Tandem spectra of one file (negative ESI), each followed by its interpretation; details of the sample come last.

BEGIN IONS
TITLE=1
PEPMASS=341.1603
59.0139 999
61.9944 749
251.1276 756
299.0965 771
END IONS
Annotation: The ion is C17H25O7-. The spectrum may be mixed. Observed at 1029 s. Energy setting: 30.

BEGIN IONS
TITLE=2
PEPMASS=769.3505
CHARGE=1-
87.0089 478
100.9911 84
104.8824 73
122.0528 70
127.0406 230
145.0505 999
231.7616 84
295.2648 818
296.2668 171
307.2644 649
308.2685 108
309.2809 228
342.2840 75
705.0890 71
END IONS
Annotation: No formula scored well. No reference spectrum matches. Observed at 1029 s. Energy setting: 30.

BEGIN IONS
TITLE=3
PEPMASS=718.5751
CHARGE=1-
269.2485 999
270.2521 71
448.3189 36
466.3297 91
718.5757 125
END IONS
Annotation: Probably PE O-35:0, C40H82NO7P, as [M-H]-. Estimated probability 0.71. Observed at 1029 s. Energy setting: 30.
Peaks: 269.2485 C17H33O2-; 466.3297 C23H49NO6P-; 718.5757 C40H81NO7P- (precursor)

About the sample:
Species: Caenorhabditis elegans
Instrument: Thermo Orbitrap ID-X Tribrid
Preparation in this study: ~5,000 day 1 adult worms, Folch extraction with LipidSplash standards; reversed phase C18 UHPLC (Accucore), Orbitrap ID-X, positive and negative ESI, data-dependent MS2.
Sample metadata: material: whole worms (day 1 adults); medium: NGM plates with OP50, 51 mM NaCl; time: day 1 adult; genotype: wild type; method: negative mode lipidomics, C18
Title: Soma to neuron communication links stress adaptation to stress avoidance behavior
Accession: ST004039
